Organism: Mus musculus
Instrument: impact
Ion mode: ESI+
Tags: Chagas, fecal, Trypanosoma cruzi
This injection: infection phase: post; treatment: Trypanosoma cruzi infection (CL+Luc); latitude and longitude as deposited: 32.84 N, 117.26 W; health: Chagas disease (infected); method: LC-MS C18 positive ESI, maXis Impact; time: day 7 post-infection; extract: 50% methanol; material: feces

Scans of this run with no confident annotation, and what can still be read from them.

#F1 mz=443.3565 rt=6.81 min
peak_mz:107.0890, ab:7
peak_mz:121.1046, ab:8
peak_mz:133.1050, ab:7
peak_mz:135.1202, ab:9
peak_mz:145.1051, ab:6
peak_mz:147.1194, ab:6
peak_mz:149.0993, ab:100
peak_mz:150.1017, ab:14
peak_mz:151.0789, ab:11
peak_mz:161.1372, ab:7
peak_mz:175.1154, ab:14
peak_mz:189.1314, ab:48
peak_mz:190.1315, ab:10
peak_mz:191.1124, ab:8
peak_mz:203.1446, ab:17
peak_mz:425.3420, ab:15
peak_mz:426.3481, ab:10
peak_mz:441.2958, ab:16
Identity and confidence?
Best ion formula, uncertain: C29H47O3+. This scan alone may not settle the call. Some main peaks are unassigned, so the spectrum may be mixed.

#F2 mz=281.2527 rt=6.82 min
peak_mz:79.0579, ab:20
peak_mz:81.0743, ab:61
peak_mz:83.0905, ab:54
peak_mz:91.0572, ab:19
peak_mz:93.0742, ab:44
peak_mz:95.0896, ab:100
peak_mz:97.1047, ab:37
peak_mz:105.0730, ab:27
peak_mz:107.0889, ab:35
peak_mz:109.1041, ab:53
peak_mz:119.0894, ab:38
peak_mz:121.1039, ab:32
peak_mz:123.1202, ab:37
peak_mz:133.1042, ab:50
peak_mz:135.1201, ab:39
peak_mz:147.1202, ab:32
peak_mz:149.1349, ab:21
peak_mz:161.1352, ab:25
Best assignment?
No confident match or formula.

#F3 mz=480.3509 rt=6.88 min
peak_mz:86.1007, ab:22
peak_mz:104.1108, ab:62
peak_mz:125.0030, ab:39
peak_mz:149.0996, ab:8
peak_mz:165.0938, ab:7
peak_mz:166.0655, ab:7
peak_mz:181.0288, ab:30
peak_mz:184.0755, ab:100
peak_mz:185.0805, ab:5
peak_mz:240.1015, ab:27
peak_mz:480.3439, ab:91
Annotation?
Tentatively the lipid LPC O-16:1 (C24H50NO6P, [M+H]+). This scan alone may not settle the call.

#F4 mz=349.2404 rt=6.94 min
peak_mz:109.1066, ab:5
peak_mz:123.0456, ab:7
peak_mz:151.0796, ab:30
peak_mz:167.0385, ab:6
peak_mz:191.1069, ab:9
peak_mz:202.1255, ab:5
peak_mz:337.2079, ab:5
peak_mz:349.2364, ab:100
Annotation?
Best ion formula, uncertain: C21H33O4+. This scan alone may not settle the call.

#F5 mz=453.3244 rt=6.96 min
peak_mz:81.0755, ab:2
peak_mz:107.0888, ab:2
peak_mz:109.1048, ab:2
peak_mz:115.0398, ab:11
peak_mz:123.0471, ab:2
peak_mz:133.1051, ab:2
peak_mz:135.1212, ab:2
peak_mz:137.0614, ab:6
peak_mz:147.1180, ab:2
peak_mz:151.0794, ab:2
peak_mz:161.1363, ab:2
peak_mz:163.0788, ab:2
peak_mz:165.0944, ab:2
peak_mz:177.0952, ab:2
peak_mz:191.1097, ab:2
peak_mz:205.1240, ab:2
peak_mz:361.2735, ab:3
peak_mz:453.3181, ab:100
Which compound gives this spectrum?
No confident match or formula.

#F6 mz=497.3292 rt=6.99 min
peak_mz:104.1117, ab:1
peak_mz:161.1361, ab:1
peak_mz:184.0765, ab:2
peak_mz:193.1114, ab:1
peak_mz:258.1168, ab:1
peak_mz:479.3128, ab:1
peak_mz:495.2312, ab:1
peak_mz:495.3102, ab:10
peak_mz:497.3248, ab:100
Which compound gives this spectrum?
Best ion formula, uncertain: C29H46NaO5+. This scan alone may not settle the call.

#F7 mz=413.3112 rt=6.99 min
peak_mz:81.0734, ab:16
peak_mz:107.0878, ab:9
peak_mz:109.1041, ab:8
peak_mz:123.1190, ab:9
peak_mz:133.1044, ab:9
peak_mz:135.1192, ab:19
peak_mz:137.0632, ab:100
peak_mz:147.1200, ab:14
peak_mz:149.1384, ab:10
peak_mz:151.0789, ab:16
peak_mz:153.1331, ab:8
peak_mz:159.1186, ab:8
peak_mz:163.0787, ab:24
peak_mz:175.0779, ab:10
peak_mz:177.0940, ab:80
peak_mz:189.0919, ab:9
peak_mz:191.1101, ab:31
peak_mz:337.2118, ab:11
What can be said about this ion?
Tentative formulas, best first: C24H45O3S+ 0.24.

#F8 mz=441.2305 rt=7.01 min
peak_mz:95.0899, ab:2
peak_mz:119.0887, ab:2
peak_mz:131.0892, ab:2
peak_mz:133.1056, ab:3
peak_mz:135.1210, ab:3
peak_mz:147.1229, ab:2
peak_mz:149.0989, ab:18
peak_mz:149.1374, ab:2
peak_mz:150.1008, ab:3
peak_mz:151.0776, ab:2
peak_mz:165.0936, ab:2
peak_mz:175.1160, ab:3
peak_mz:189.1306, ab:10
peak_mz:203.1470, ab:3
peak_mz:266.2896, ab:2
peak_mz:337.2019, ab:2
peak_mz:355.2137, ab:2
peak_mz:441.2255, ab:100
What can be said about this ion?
Best ion formula, uncertain: C24H34NaO6+. This scan alone may not settle the call.

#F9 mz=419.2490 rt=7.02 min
peak_mz:81.0749, ab:13
peak_mz:95.0895, ab:17
peak_mz:109.1051, ab:8
peak_mz:121.1034, ab:7, label:C9H13+
peak_mz:123.1200, ab:7
peak_mz:135.1207, ab:10
peak_mz:151.1148, ab:7
peak_mz:175.1519, ab:8
peak_mz:181.0868, ab:10, label:C10H13O3+
peak_mz:182.0606, ab:10
peak_mz:197.0833, ab:100, label:C10H13O4+
peak_mz:198.0864, ab:12
peak_mz:217.0874, ab:7, label:C13H13O3+
peak_mz:219.1045, ab:13, label:C13H15O3+
peak_mz:231.1031, ab:14, label:C14H15O3+
peak_mz:235.0988, ab:9, label:C13H15O4+
peak_mz:237.1151, ab:7, label:C13H17O4+
peak_mz:399.3321, ab:8
Annotation?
Best ion formula, uncertain: C24H35O6+. This scan alone may not settle the call.

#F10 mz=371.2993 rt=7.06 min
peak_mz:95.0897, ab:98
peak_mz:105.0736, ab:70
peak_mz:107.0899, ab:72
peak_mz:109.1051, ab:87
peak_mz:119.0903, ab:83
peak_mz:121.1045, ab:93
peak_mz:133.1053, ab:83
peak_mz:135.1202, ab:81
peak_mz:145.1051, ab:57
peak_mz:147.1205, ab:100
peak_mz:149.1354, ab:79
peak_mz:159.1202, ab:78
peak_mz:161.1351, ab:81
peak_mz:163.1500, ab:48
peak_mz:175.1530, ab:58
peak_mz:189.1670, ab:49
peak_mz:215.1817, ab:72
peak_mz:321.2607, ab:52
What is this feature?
Best ion formula, uncertain: C25H39O2+. This scan alone may not settle the call. Some main peaks are unassigned, so the spectrum may be mixed.

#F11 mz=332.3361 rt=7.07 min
peak_mz:91.0585, ab:66
peak_mz:92.0626, ab:5
peak_mz:240.2715, ab:100, label:C16H34N+ (loss of C7H8)
peak_mz:241.2746, ab:12
peak_mz:332.3333, ab:94, label:precursor
Identity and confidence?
[M]+ of C23H42N; probably Benzyl-dimethyl-tetradecylammonium, CCCCCCCCCCCCCC[N+](C)(C)Cc1ccccc1 or a near isomer. Class: Benzene and substituted derivatives. This scan alone may not settle the call.
Ranked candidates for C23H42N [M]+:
Benzyl-dimethyl-tetradecylammonium, CCCCCCCCCCCCCC[N+](C)(C)Cc1ccccc1, p=0.82
something else, p=0.18

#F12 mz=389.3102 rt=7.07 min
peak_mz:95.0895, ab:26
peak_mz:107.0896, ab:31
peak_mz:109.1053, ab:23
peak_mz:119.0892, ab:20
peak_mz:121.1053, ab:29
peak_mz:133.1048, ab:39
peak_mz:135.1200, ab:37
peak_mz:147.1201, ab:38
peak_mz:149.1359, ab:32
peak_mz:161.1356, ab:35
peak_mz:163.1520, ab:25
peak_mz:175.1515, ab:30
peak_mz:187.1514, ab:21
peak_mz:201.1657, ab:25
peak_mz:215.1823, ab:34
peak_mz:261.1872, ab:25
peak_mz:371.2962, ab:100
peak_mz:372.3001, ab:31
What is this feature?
Best ion formula, uncertain: C25H41O3+. This scan alone may not settle the call. Some main peaks are unassigned, so the spectrum may be mixed.

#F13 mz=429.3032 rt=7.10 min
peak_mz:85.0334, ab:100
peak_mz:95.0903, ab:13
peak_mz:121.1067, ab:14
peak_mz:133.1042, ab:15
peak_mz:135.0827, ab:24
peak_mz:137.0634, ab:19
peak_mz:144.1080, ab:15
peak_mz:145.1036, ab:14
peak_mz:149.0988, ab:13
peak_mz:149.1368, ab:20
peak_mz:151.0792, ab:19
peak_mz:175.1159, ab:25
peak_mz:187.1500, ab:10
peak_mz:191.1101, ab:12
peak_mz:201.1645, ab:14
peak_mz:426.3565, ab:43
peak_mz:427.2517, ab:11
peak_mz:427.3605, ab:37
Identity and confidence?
Best ion formula, uncertain: C25H42NaO4+. This scan alone may not settle the call. Some main peaks are unassigned, so the spectrum may be mixed.

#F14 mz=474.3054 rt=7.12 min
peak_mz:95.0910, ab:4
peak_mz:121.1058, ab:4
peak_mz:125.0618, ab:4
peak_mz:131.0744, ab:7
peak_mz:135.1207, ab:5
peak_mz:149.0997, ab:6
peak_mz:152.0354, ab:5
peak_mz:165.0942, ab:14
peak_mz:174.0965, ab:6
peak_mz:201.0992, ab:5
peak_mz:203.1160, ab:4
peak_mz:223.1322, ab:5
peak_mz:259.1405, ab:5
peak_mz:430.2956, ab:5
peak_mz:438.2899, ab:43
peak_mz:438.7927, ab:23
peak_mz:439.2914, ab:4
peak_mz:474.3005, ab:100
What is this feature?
No annotation.

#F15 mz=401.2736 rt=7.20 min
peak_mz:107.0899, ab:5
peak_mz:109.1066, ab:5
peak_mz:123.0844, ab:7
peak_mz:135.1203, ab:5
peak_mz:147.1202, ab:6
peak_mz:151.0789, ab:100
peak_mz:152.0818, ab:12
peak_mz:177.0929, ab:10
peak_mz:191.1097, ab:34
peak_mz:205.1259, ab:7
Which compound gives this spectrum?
Best ion formula, uncertain: C25H37O4+. This scan alone may not settle the call. Some main peaks are unassigned, so the spectrum may be mixed.

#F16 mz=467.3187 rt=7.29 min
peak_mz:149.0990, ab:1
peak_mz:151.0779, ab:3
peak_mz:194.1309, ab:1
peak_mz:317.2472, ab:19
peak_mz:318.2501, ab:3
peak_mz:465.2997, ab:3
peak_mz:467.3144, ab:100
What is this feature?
Best ion formula, uncertain: C28H44NaO4+. This scan alone may not settle the call.

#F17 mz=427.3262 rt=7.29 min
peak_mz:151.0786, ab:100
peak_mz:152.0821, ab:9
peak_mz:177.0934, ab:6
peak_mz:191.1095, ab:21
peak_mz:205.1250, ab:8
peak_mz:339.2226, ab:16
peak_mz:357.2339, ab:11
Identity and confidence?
Ion C28H43O3+, likely [M+H]+ of C28H42O3; structure open. Some main peaks are unassigned, so the spectrum may be mixed.

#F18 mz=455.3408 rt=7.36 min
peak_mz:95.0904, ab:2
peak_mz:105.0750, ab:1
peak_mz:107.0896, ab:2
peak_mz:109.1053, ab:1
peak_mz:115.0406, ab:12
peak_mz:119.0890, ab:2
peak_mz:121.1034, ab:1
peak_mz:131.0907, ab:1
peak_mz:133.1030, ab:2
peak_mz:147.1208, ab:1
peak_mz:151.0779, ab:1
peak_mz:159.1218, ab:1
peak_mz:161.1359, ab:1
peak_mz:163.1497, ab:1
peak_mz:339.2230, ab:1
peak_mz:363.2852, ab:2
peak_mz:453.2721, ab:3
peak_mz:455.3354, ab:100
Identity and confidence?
Best ion formula, uncertain: C24H48NaO6+. This scan alone may not settle the call.

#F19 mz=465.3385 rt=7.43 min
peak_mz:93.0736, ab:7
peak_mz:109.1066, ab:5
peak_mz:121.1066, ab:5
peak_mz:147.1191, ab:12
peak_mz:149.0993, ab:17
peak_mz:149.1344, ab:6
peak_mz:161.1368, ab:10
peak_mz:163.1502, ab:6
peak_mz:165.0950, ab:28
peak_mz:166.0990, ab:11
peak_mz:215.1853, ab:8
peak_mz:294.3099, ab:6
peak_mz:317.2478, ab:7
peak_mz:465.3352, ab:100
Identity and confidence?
Best ion formula, uncertain: C29H46NaO3+. This ion alone may not settle the call.

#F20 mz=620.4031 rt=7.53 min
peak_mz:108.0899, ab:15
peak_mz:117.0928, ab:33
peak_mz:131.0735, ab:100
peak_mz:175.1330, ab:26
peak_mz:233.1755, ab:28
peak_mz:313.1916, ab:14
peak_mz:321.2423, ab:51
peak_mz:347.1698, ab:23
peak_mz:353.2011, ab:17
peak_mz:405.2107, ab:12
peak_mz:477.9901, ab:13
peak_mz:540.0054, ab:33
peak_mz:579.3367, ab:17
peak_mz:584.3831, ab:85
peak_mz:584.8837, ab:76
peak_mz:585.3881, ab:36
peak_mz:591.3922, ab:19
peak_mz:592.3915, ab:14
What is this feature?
Precursor loses 2 H2O to 584.3831.

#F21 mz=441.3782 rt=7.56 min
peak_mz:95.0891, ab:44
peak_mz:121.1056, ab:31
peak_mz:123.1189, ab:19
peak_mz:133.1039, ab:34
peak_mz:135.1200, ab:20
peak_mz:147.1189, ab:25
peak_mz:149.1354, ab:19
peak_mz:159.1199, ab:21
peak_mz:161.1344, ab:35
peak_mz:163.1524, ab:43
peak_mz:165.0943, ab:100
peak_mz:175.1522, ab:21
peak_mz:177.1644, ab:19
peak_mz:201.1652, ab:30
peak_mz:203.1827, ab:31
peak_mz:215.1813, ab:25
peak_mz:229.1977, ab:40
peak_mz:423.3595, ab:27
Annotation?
Ion formula C30H49O2+; adduct and structure open. This scan alone may not settle the call. Some main peaks are unassigned, so the spectrum may be mixed.

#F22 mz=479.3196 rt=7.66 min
peak_mz:81.0759, ab:6
peak_mz:123.1182, ab:5, label:C9H15+
peak_mz:165.0944, ab:12
peak_mz:179.0730, ab:4, label:C10H11O3+
peak_mz:187.0388, ab:4
peak_mz:201.1650, ab:4, label:C15H21+
peak_mz:203.1450, ab:3, label:C14H19O+
peak_mz:205.1237, ab:4, label:C13H17O2+
peak_mz:205.1604, ab:4, label:C14H21O+
peak_mz:326.1878, ab:4
peak_mz:327.1962, ab:5
peak_mz:395.2587, ab:15
peak_mz:396.2599, ab:4
peak_mz:477.2652, ab:3
peak_mz:479.3141, ab:100, label:precursor
Annotation?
Best ion formula, uncertain: C29H44NaO4+. This scan alone may not settle the call.
Ranked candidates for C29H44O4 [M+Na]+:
Callystatin A, CCC(C=CC1CC=CC(=O)O1)=CC(C)CC=CC(C)=CC(C)C(=O)C(C)C(O)C(C)CC, p=0.26
COc1cc(C)c(OC)c(CC=C(C)CCC=C(C)CCCC(C)C(=O)CC2OC2(C)C)c1, p=0.04
something else, p=0.70

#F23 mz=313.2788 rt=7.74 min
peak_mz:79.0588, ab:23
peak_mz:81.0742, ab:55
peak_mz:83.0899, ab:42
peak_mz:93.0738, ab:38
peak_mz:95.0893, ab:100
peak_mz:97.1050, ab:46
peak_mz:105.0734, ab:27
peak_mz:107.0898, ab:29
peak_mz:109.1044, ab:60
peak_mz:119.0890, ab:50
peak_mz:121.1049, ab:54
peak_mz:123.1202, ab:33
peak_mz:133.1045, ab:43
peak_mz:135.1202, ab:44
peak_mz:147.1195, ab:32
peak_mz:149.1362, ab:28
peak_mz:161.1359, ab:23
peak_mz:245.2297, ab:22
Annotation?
Unassigned.

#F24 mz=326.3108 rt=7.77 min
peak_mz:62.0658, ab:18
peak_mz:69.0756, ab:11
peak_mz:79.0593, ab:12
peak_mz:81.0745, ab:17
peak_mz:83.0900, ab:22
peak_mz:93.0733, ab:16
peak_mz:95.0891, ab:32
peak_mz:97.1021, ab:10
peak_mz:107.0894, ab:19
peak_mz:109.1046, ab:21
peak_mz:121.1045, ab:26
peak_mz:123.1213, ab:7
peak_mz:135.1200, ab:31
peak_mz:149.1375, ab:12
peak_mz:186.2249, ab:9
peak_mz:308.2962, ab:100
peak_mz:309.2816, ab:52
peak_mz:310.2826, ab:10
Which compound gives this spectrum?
Best ion formula, uncertain: C20H40NO2+. Some main peaks are unassigned, so the spectrum may be mixed.

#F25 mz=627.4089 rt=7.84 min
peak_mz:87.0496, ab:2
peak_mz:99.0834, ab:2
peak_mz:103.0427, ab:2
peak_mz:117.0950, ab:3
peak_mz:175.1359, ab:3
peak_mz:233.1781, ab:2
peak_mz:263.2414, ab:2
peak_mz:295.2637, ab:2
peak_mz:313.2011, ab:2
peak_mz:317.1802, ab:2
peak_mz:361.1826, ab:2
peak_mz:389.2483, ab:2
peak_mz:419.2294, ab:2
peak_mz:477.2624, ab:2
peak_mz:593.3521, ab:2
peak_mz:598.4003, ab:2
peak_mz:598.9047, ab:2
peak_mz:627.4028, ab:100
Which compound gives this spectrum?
No confident match or formula.
